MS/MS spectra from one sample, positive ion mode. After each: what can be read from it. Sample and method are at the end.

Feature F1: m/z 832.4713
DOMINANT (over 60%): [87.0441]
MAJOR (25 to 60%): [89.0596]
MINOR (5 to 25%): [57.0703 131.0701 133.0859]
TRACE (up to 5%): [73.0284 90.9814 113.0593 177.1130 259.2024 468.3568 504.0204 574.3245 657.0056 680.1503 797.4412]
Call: Small ions: 133.0859 C6H13O3+, 89.0596 C4H9O2+, 87.0441 C4H7O2+, 57.0703 C4H9+. Formula: undetermined. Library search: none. Retention time: 294 s.

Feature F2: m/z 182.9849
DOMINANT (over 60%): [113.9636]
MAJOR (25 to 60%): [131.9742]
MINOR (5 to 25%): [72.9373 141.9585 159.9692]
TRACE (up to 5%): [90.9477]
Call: Reads as inorganic or metal-containing ion. Retention time: 294 s.

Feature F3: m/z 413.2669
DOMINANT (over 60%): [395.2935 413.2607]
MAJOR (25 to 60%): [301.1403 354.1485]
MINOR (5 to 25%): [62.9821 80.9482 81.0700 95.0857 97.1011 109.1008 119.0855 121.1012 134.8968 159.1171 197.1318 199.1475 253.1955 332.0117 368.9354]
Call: Small ions: 159.1171 C12H15+, 121.1012 C9H13+, 119.0855 C9H11+, 109.1008 C8H13+, 97.1011 C7H13+, 95.0857 C7H11+, 81.0700 C6H9+. Formula: undetermined. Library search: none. Retention time: 299 s.

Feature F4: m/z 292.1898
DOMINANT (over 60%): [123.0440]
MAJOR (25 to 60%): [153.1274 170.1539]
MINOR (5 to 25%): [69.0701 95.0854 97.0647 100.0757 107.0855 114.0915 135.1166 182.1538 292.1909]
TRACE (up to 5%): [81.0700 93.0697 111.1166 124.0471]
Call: [M+H]+ of C17H25NO3; best candidate, uncertain: N-[(3,4-dihydroxyphenyl)methyl]-8-methylnon-6-enamide, CC(C)C=CCCCCC(=O)NCc1ccc(O)c(O)c1. Retention time: 300 s.
Assigned peaks: 69.0701 C5H9+ | 81.0700 C6H9+ | 95.0854 C7H11+ | 97.0647 C6H9O+ | 100.0757 C5H10NO+ | 107.0855 C8H11+ | 114.0915 C6H12NO+ | 123.0440 C7H7O2+ | 135.1166 C10H15+ | 153.1274 C10H17O+ | 170.1539 C10H20NO+ | 182.1538 C11H20NO+ | 292.1909 C17H26NO3+ (precursor)
Possible structures for C17H25NO3 [M+H]+ (probability): N-[(3,4-dihydroxyphenyl)methyl]-8-methylnon-6-enamide, CC(C)C=CCCCCC(=O)NCc1ccc(O)c(O)c1: 0.61 | other: 0.39

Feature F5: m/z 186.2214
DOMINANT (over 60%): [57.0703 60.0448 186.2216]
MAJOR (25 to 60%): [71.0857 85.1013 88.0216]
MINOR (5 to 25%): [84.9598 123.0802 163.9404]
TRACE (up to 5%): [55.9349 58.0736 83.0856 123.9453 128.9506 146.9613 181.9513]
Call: Tentative composition C12H28N+. The call may need more than this one scan. Retention time: 301 s.
Assigned peaks: 57.0703 C4H9+ | 71.0857 C5H11+ | 85.1013 C6H13+ | 186.2216 C12H28N+ (precursor)

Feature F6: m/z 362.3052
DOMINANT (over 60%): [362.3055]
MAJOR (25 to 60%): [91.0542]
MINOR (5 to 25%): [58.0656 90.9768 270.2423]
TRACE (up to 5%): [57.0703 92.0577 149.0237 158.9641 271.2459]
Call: [M]+ of C23H40NO2; probably C[N+](C)(CCCCCCCCCCCCCC(=O)O)Cc1ccccc1 or a near isomer. Retention time: 301 s.
Assigned peaks: 57.0703 C4H9+ | 58.0656 C3H8N+ | 91.0542 C7H7+ | 270.2423 C16H32NO2+ | 362.3055 C23H40NO2+ (precursor)
Possible structures for C23H40NO2 [M]+ (probability): C[N+](C)(CCCCCCCCCCCCCC(=O)O)Cc1ccccc1: 0.77 | other: 0.23

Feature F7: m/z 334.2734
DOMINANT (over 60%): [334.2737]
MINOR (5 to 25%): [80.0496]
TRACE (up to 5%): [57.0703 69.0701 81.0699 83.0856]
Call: [M]+ of C21H36NO2; probably 16-pyridin-1-ium-1-ylhexadecanoic acid, O=C(O)CCCCCCCCCCCCCCC[n+]1ccccc1 or a near isomer. Retention time: 301 s.
Assigned peaks: 69.0701 C5H9+ | 80.0496 C5H6N+ | 81.0699 C6H9+ | 83.0856 C6H11+ | 334.2737 C21H36NO2+ (precursor)
Possible structures for C21H36NO2 [M]+ (probability): 16-pyridin-1-ium-1-ylhexadecanoic acid, O=C(O)CCCCCCCCCCCCCCC[n+]1ccccc1: 0.72 | other: 0.28

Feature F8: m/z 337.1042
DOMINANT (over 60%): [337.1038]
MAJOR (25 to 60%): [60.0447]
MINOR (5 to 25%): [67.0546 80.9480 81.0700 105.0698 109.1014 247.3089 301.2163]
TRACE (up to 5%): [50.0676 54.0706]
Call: Tentative composition C18H18NaO5+. The call may need more than this one scan. Retention time: 302 s.

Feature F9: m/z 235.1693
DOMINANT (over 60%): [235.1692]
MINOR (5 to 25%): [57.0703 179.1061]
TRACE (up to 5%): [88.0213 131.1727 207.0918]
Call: Tentatively 3,5-Ditert-butyl-4-hydroxybenzaldehyde, CC(C)(C)c1cc(C=O)cc(C(C)(C)C)c1O or a related isomer (C15H22O2, [M+H]+). Retention time: 305 s.
Assigned peaks: 57.0703 C4H9+ | 179.1061 C11H15O2+ | 235.1692 C15H23O2+ (precursor)
Possible structures for C15H22O2 [M+H]+ (probability): 3,5-Ditert-butyl-4-hydroxybenzaldehyde, CC(C)(C)c1cc(C=O)cc(C(C)(C)C)c1O: 0.41 | 3,5-Di-tert-butylsalicylaldehyde, CC(C)(C)c1cc(C=O)c(O)c(C(C)(C)C)c1: 0.10 | other: 0.49

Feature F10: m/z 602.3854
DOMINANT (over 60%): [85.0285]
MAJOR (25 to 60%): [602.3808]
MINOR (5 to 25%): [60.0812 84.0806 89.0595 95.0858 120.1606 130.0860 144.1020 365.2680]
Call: Small ions: 144.1020 C7H14NO2+, 95.0858 C7H11+, 89.0595 C4H9O2+, 85.0285 C4H5O2+, 84.0806 C5H10N+, 60.0812 C3H10N+. Tentative formulas, best first: C38H52NO5+ (92% of fragment height). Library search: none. Retention time: 305 s.

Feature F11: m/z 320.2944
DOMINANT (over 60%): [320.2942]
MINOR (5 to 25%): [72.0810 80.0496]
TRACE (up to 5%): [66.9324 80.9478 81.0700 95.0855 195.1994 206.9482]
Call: Tentative composition C21H38NO+. Retention time: 306 s.
Assigned peaks: 72.0810 C4H10N+ | 80.0496 C5H6N+ | 81.0700 C6H9+ | 95.0855 C7H11+ | 320.2942 C21H38NO+ (precursor)

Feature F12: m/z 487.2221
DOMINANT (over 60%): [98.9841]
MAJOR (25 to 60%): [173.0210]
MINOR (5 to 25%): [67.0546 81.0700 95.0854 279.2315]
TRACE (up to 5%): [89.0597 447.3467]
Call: Small ions: 95.0854 C7H11+, 81.0700 C6H9+, 67.0546 C5H7+. Formula: undetermined. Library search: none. Retention time: 307 s.

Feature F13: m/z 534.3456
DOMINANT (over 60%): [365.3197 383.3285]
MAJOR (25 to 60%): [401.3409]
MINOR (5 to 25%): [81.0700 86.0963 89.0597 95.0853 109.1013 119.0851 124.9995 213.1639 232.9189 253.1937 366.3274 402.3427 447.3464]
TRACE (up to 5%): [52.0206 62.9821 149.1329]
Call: Composition C27H52NO7S+; not identified further. Retention time: 308 s.

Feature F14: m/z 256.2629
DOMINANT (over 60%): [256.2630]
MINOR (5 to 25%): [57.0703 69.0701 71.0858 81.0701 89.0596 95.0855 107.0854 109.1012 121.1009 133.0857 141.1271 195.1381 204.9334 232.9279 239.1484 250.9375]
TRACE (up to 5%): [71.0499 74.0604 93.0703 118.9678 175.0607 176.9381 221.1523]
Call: Tentative composition C16H34NO+. Retention time: 309 s.

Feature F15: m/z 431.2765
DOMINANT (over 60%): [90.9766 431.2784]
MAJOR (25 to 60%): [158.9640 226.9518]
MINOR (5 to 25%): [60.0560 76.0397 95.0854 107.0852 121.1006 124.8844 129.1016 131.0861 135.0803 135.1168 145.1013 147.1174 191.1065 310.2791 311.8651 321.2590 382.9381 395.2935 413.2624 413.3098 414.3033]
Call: Small ions: 147.1174 C11H15+, 145.1013 C11H13+, 135.1168 C10H15+, 131.0861 C10H11+, 121.1006 C9H13+, 107.0852 C8H11+, 95.0854 C7H11+, 76.0397 C2H6NO2+. Formula: undetermined. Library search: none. Retention time: 309 s.

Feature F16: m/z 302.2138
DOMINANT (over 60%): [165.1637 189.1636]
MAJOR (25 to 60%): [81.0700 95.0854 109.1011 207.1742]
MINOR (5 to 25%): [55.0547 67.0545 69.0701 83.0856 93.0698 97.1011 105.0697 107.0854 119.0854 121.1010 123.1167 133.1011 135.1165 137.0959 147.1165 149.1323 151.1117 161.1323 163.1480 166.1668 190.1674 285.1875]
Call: Tentative composition C16H32NO2S+. Retention time: 309 s.
Assigned peaks: 55.0547 C4H7+ | 67.0545 C5H7+ | 69.0701 C5H9+ | 81.0700 C6H9+ | 83.0856 C6H11+ | 93.0698 C7H9+ | 95.0854 C7H11+ | 97.1011 C7H13+ | 105.0697 C8H9+ | 107.0854 C8H11+ | 109.1011 C8H13+ | 119.0854 C9H11+ | 121.1010 C9H13+ | 123.1167 C9H15+ | 133.1011 C10H13+ | 135.1165 C10H15+ | 137.0959 C9H13O+ | 147.1165 C11H15+ | 149.1323 C11H17+ | 151.1117 C10H15O+ | 161.1323 C12H17+ | 163.1480 C12H19+ | 165.1637 C12H21+ | 189.1636 C14H21+ | 207.1742 C14H23O+ | 285.1875 C16H29O2S+

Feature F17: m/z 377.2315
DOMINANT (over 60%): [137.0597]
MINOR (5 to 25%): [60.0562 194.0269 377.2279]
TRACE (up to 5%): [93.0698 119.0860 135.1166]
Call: Tentative composition C22H33O5+. Retention time: 310 s.
Assigned peaks: 137.0597 C8H9O2+ | 377.2279 C22H33O5+ (precursor)

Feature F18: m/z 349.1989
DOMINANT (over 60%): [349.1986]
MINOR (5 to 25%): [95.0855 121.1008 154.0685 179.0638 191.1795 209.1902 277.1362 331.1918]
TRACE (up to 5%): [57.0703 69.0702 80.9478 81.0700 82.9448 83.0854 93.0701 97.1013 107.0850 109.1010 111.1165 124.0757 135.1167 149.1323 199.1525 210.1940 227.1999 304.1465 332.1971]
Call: Small ions: 149.1323 C11H17+, 135.1167 C10H15+, 124.0757 C7H10NO+, 121.1008 C9H13+, 111.1165 C8H15+, 109.1010 C8H13+, 107.0850 C8H11+, 97.1013 C7H13+, 95.0855 C7H11+, 93.0701 C7H9+, 83.0854 C6H11+, 81.0700 C6H9+, 69.0702 C5H9+, 57.0703 C4H9+. Tentative formulas, best first: C16H33N2O2S2+ (74% of fragment height). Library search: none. Retention time: 311 s.

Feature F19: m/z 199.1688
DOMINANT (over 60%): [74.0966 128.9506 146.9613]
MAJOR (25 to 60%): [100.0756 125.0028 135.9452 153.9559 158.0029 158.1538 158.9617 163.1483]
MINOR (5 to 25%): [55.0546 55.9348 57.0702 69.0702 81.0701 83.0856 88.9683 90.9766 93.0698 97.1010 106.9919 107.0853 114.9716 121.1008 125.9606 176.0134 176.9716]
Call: Likely formula C12H22O2 ([M+H]+, ion C12H23O2+). Much of the strong signal is not assigned to this ion. Retention time: 312 s.

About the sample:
Organism: Homo sapiens
MS platform: Q Exactive
Study design: Human stool samples were stored either dry or in buffer to optimise fecal metabolomics sample handling. Paired samples from the same specimens were compared between the two storage conditions, alongside blanks, washes and standard mixes.
Run details: material: stool; method: C18 RP UHPLC positive, Q Exactive; treatment: stored in buffer
Dataset: Neurogerm Core buffer-stored samples.
Keywords: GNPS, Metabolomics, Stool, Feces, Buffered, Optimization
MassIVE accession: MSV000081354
